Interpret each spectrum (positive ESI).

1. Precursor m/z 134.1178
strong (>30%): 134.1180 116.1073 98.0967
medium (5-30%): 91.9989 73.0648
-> Tentatively Diisopropanolamine, CC(O)CNCC(C)O (C6H15NO2, [M+H]+). The spectrum may be mixed. RT 434 s. Energy setting: 40.
Structure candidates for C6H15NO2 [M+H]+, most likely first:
- Diisopropanolamine, CC(O)CNCC(C)O, p=66%
- something else, p=34%
Annotated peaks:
- 134.1180 precursor
- 116.1073 C6H14NO+
- 98.0967 C6H12N+
- 73.0648 C4H9O+

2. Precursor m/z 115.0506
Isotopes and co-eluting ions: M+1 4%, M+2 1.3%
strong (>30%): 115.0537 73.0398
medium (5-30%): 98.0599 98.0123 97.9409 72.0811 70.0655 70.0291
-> Precursor loses C2H2O to 73.0398, CH3NO to 70.0291. Low-mass fragments fit 73.0398 C2H5N2O+, 70.0291 C3H4NO+. Formula candidates: C4H7N2O2+ (39% of fragment height). RT 431 s. Energy setting: 40.

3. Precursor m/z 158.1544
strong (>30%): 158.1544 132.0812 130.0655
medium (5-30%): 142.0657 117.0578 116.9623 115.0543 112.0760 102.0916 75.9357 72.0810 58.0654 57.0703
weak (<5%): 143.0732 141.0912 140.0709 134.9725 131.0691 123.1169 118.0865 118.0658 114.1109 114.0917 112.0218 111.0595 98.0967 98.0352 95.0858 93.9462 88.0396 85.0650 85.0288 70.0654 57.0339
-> Ion formula probably C9H20NO+. The spectrum may be mixed. RT 432 s. Energy setting: 40.

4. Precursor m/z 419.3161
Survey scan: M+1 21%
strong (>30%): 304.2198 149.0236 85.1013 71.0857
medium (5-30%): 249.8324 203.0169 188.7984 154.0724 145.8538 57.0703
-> Ion C26H43O4+, likely [M+H]+ of C26H42O4; structure open. Likely class: Benzene and substituted derivatives. RT 433 s. Energy setting: 40.
Structure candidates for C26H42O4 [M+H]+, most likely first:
- Diisononyl phthalate, CC(C)CCCCCCOC(=O)c1ccccc1C(=O)OCCCCCCC(C)C, p=30%
- Bis(3,5,5-trimethylhexyl) phthalate, CC(CCOC(=O)c1ccccc1C(=O)OCCC(C)CC(C)(C)C)CC(C)(C)C, p=5%
- bis(2,4-dimethylheptyl) benzene-1,2-dicarboxylate, CCCC(C)CC(C)COC(=O)c1ccccc1C(=O)OCC(C)CC(C)CCC, p=3%
- something else, p=62%
Annotated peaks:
- 304.2198 C23H28+•
- 149.0236 C8H5O3+
- 85.1013 C6H13+
- 71.0857 C5H11+
- 57.0703 C4H9+

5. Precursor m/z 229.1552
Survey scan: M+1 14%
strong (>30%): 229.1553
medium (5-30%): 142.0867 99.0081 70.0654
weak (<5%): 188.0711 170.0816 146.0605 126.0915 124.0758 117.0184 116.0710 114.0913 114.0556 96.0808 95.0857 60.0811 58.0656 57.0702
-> Tentatively Tmap, CC(C(=O)N1CCCC1C(=O)[O-])[N+](C)(C)C (C11H21N2O3, [M]+). Likely class: Carboxylic acids and derivatives. RT 434 s. Energy setting: 40.
Structure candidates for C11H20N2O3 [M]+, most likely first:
- Tmap, CC(C(=O)N1CCCC1C(=O)[O-])[N+](C)(C)C, p=69%
- something else, p=31%
Annotated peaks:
- 229.1553 precursor
- 170.0816 C8H12NO3+
- 142.0867 C7H12NO2+
- 124.0758 C7H10NO+
- 114.0913 C6H12NO+
- 114.0556 C5H8NO2+
- 99.0081 C4H3O3+
- 70.0654 C4H8N+
- 60.0811 C3H10N+
- 58.0656 C3H8N+
- 57.0702 C4H9+

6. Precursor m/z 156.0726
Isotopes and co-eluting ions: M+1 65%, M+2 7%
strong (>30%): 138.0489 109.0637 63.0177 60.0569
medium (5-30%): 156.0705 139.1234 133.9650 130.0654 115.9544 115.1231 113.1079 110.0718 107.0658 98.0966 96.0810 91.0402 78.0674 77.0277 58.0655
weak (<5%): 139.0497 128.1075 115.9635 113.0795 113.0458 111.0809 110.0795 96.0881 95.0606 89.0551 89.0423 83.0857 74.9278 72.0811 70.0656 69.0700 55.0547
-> Low-mass fragments fit 96.0810 C6H10N+. RT 431 s. Energy setting: 40.

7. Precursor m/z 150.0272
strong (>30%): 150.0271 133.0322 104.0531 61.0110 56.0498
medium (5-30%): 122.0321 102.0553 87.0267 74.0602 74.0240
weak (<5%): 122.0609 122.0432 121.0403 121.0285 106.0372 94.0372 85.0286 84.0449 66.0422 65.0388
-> Low-mass fragments fit 74.0240 C2H4NO2+. The spectrum may be mixed. RT 431 s. Energy setting: 40.

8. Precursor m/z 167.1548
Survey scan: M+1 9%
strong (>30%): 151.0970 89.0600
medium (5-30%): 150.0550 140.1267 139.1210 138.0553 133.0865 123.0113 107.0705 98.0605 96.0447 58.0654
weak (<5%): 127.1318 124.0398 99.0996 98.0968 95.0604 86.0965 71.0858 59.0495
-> The ion is C10H19N2+. A better scan would help confirm this. Some main peaks are unassigned, so the spectrum may be mixed. RT 432 s. Energy setting: 40.

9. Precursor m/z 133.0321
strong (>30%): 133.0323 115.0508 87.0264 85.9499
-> Ion C5H9O2S+, likely [M+H]+ of C5H8O2S; structure open. The spectrum may be mixed. RT 432 s. Energy setting: 40.

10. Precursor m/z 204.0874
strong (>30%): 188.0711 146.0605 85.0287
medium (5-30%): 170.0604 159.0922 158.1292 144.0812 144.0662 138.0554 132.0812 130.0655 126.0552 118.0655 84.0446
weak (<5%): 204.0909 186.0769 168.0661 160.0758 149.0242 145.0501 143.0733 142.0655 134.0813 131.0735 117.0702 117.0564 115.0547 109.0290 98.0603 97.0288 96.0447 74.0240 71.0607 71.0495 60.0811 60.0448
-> Low-mass fragments fit 144.0662 C6H10NO3+, 138.0554 C7H8NO2+, 126.0552 C6H8NO2+, 85.0287 C4H5O2+, 84.0446 C4H6NO+. Commonly read as 85.0287 (the acylcarnitine marker), though other structures fit. The spectrum may be mixed. RT 432 s. Energy setting: 40.

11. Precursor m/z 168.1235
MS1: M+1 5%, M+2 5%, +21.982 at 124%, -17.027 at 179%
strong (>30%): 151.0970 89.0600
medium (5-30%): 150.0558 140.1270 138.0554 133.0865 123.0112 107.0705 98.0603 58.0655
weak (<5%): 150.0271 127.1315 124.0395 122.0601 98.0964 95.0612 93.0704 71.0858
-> Tentatively Triethylene glycol, OCCOCCOCCO or a related isomer (C6H14O4, [M+NH4]+). Likely class: Organooxygen compounds. RT 432 s. Energy setting: 40.
Structure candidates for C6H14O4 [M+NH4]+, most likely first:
- Triethylene glycol, OCCOCCOCCO, p=48%
- something else, p=52%
Annotated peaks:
- 151.0970 C6H15O4+
- 133.0865 C6H13O3+
- 107.0705 C4H11O3+
- 89.0600 C4H9O2+

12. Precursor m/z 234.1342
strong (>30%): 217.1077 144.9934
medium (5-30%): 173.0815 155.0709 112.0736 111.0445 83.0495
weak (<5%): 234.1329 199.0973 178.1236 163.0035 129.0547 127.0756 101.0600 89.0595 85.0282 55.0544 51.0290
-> The ion is C10H20NO5+. The spectrum may be mixed. RT 433 s. Energy setting: 40.

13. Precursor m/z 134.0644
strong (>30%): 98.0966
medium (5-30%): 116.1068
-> The ion is C4H9N2O3+. What was isolated is the M+1 isotope of that ion. The spectrum may be mixed. RT 432 s. Energy setting: 40.

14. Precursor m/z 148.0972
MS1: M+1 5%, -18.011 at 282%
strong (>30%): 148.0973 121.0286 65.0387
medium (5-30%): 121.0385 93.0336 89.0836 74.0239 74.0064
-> The ion is C6H14NO3+. Some main peaks are unassigned, so the spectrum may be mixed. RT 431 s. Energy setting: 40.

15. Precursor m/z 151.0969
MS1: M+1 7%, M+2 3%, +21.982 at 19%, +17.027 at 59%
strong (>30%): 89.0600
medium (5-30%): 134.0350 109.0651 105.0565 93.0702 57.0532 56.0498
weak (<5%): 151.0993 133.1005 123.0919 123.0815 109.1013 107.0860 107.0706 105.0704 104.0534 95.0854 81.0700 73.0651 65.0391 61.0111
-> Tentatively Triethylene glycol, OCCOCCOCCO or a related isomer (C6H14O4, [M+H]+). Likely class: Organooxygen compounds. RT 435 s. Energy setting: 40.
Structure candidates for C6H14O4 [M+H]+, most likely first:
- Triethylene glycol, OCCOCCOCCO, p=50%
- something else, p=50%
Annotated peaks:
- 89.0600 C4H9O2+
- 73.0651 C4H9O+

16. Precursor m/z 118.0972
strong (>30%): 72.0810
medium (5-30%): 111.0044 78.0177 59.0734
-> Ion formula probably C4H12N3O+. A better scan would help confirm this. The spectrum may be mixed. RT 434 s. Energy setting: 40.

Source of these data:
Instrument: Thermo Q Exactive HF-X Orbitrap
Method: positive ion data-dependent MS/MS
Run type: pooled QC
Sample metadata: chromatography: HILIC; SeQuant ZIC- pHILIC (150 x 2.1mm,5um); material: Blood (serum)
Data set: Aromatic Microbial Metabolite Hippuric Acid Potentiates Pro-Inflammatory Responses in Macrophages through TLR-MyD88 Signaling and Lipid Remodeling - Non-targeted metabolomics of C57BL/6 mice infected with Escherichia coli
